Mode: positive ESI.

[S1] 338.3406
(69.0694,9) C5H9+;(81.0694,8) C6H9+;(83.0851,17) C6H11+;(86.0597,4) C4H8NO+;(93.0693,7) C7H9+;(95.0851,10) C7H11+;(97.1007,14) C7H13+;(100.0753,7) C5H10NO+;(107.0851,5) C8H11+;(109.1009,6) C8H13+;(111.1166,5) C8H15+;(114.0911,7) C6H12NO+;(121.1008,6) C9H13+;(128.1068,4) C7H14NO+;(135.1164,6) C10H15+;(303.3046,7) C22H39+ (H2O + NH3 lost);(321.3149,19) C22H41O+ (NH3 lost);(338.3410,100) precursor
What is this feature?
C22H44NO+; most likely C22H43NO as [M+H]+. No structure assigned. Likely class: Fatty Acyls. Eluted at 1147 s.

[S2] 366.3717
(69.0697,4) C5H9+;(83.0851,14) C6H11+;(95.0851,7) C7H11+;(97.1008,14) C7H13+;(107.0847,6) C8H11+;(121.1010,6) C9H13+;(135.1165,5) C10H15+;(156.1384,3) C9H18NO+;(198.1841,3) C12H24NO+;(349.3462,19) C24H45O+ (NH3 lost);(366.3727,100) precursor
Which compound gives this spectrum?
C24H48NO+; most likely C24H47NO as [M+H]+. No structure assigned. Eluted at 1211 s.

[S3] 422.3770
(106.0651,2) C7H8N+;(134.0960,30) C9H12N+;(148.1122,6) C10H14N+;(336.2686,11) C24H34N+ (C6H14 lost);(422.3780,100) precursor
Annotation?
C30H48N+; most likely C30H47N as [M+H]+. No structure assigned. Eluted at 1281 s.

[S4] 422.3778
(134.0961,16) C9H12N+;(148.1117,13) C10H14N+;(162.1280,4) C11H16N+;(336.2688,25) C24H34N+ (C6H14 lost);(422.3775,100) precursor
Which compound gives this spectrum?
C30H48N+; most likely C30H47N as [M+H]+. No structure assigned. Eluted at 1295 s.

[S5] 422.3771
(106.0657,3) C7H8N+;(148.1122,16) C10H14N+;(336.2686,27) C24H34N+ (C6H14 lost);(422.3782,100) precursor
Identity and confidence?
Tentative composition C30H48N+. Eluted at 1298 s.
Possible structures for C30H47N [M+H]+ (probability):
- CCCC(C)CC(C)(C)c1ccc(Nc2ccc(C(C)(C)CC(C)CCC)cc2)cc1 0.11
- CC(C)C(C)(C)C(C)(C)c1ccc(Nc2ccc(C(C)(C)C(C)(C)C(C)C)cc2)cc1 0.06
- CCCC(C)CC(C)(C)c1ccc(Nc2ccc(C(C)(C)CC(C)C(C)C)cc2)cc1 0.05
- CC(C)(C)CCC(C)(C)c1ccc(Nc2ccc(C(C)(C)CCC(C)(C)C)cc2)cc1 0.05
- CC(C)C(C)CC(C)(C)c1ccc(Nc2ccc(C(C)(C)CC(C)C(C)C)cc2)cc1 0.04
- not listed 0.69

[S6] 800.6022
(104.1066,100) C5H14NO+;(132.1016,32) C6H14NO2+;(178.1074,5) C7H16NO4+;(800.6015,87) precursor
Best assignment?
Tentative composition C48H82NO8+. Eluted at 1350 s.

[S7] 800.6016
(104.1069,87) C5H14NO+;(132.1019,25) C6H14NO2+;(178.1074,5) C7H16NO4+;(800.6025,100) precursor
Annotation?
Tentative composition C48H82NO8+. Eluted at 1364 s.

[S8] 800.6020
(104.1066,100) C5H14NO+;(132.1016,34) C6H14NO2+;(178.1072,5) C7H16NO4+;(800.6026,81) precursor
What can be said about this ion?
Tentative composition C48H82NO8+. Eluted at 1367 s.

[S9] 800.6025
(104.1068,100) C5H14NO+;(132.1016,36) C6H14NO2+;(178.1084,5) C7H16NO4+;(800.6030,91) precursor
Best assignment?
Tentative composition C48H82NO8+. Eluted at 1380 s.

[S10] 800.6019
(104.1067,100) C5H14NO+;(132.1017,32) C6H14NO2+;(178.1076,5) C7H16NO4+;(800.6019,89) precursor
Annotation?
Tentative composition C48H82NO8+. Eluted at 1382 s.

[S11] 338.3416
(69.0692,10) C5H9+;(81.0698,11) C6H9+;(83.0853,19) C6H11+;(86.0594,5) C4H8NO+;(95.0851,14) C7H11+;(97.1010,17) C7H13+;(111.0801,8) C7H11O+;(114.0906,8) C6H12NO+;(135.1168,8) C10H15+;(149.1330,4) C11H17+;(212.2015,3) C13H26NO+;(321.3149,22) C22H41O+ (NH3 lost);(338.3415,100) precursor
What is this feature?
Tentatively the lipid FA 22:1 amide (C22H43NO, [M+H]+). Eluted at 1422 s.

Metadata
Source: Symbiodiniaceae
Acquired on: impact II
Preparation in this study: Syringe samples from corals extracted with solvent; LC-MS/MS on a Bruker impact II QTOF.
Material: cultured algae
Project: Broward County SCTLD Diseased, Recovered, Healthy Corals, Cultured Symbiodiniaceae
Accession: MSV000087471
